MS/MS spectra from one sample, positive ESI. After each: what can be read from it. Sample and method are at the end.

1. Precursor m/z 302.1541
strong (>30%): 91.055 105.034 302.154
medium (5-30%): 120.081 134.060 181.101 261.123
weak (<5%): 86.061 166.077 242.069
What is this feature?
Assigned ions: 181.101 C14H13+, 134.060 C8H8NO+, 120.081 C8H10N+, 105.034 C7H5O+, 91.055 C7H7+. Likely N,N-dibenzylbenzamide, O=C(c1ccccc1)N(Cc1ccccc1)Cc1ccccc1 (C21H19NO, [M+H]+). Likely class: Benzene and substituted derivatives. Retention time: 6.7 min.
Possible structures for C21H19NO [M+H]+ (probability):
N,N-dibenzylbenzamide, O=C(c1ccccc1)N(Cc1ccccc1)Cc1ccccc1 (0.72)
none of these (0.28)

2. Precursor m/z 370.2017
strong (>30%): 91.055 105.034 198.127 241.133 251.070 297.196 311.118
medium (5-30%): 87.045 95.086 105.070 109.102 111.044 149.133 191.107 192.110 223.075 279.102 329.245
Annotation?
Fragment formulas: 223.075 C15H11O2+, 198.127 C14H16N+, 105.034 C7H5O+, 91.055 C7H7+. Ion formula probably C22H28NO4+. Retention time: 6.7 min.

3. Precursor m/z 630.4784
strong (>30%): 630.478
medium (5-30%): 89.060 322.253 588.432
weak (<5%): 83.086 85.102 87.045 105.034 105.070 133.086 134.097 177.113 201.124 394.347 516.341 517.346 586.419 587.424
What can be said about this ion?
Mass differences fit C3H6 to 588.432. Fragments: 322.253 C23H32N+, 133.086 C6H13O3+, 89.060 C4H9O2+, 85.102 C6H13+. Ion formula probably C31H68NO11+. Retention time: 6.7 min.

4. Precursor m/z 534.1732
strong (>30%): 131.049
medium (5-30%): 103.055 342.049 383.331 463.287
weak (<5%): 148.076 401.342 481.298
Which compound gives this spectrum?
Low-mass fragments fit 103.055 C8H7+. Tentative formulas, best first: C27H29NNaO9+ (score 0.15, explains 67%). Retention time: 6.7 min.

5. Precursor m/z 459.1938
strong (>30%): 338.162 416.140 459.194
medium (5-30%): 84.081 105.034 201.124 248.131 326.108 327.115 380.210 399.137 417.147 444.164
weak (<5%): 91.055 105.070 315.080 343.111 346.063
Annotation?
Mass differences fit C3H6 to 417.147. Low-mass fragments fit 84.081 C5H10N+. Retention time: 6.7 min.

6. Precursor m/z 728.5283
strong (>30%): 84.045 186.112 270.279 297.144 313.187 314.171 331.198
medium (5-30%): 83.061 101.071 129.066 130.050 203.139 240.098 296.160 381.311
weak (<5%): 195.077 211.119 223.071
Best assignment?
Ion formula probably C36H70N7O8+. This ion alone may not settle the call. Retention time: 6.7 min.

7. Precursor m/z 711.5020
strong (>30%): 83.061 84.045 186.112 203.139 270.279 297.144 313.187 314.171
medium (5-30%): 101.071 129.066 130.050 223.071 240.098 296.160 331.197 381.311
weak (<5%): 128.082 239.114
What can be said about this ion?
Peaks explained: 314.171 C14H24N3O5+, 270.279 C17H36NO+, 203.139 C9H19N2O3+, 186.112 C9H16NO3+, 84.045 C4H6NO+, 83.061 C4H7N2+. C36H67N6O8+; most likely C36H66N6O8 as [M+H]+. No structure assigned. Retention time: 6.7 min.

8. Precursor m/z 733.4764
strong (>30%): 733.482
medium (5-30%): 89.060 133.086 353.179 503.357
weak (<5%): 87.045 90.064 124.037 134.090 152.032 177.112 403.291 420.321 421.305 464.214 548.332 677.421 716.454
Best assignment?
Low-mass fragments fit 89.060 C4H9O2+, 87.045 C4H7O2+. Retention time: 6.7 min.

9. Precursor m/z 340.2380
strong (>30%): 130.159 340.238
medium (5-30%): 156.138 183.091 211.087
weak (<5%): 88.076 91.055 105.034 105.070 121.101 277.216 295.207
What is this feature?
Tentative formulas, best first: C21H30N3O+ (score 0.51, explains 93%). Top candidate: [M+H]+ of C21H29N3O. Assuming C21H30N3O+: fragment formulas: 211.087 C13H11N2O+, 130.159 C8H20N+. Retention time: 6.7 min.

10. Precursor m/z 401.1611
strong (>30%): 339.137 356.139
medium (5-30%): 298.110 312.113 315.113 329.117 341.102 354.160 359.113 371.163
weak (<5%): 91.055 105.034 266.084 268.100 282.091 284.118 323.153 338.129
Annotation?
Mass differences fit CH3NO to 356.139. Tentative formulas, best first: C23H21N4O3+ (score 0.16, explains 100%). Retention time: 6.7 min.

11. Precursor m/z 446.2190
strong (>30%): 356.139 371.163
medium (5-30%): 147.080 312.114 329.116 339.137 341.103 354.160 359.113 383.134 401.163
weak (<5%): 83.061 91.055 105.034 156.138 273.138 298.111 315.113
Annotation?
No annotation. Retention time: 6.7 min.

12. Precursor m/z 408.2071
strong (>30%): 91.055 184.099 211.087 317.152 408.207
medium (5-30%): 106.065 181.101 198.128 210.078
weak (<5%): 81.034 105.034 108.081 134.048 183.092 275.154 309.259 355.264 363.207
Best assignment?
Ion formula probably C27H26N3O+. Retention time: 6.7 min.

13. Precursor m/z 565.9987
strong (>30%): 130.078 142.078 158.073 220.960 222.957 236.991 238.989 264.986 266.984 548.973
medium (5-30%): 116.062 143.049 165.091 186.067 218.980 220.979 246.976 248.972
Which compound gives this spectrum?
Mass differences fit NH3 to 548.973. Retention time: 6.8 min.

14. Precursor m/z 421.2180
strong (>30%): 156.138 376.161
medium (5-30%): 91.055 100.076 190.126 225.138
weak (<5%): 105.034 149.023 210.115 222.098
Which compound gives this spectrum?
Mass differences fit C2H7N to 376.161. Low-mass fragments fit 100.076 C5H10NO+, 91.055 C7H7+. Tentative formulas, best first: C18H33N2O9+ (score 0.29, explains 87%). Retention time: 6.8 min.

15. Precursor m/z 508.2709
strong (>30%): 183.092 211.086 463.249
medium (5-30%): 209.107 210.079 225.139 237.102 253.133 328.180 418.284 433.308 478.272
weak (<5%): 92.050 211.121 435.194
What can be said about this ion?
Mass differences fit CH3NO to 463.249. Main product ions: 463.249 C30H31N4O+, 211.086 C13H11N2O+, 183.092 C12H11N2+. Ion formula probably C31H34N5O2+. Retention time: 6.9 min.

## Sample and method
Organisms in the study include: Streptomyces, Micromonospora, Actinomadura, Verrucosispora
Acquired on: Q Exactive
Material: bacterial culture crude extract
Strain: PTE-031
Extract: ethyl acetate
Method: Q Exactive, C18, positive mode
Medium: medium A1
Time: 7 days
Title: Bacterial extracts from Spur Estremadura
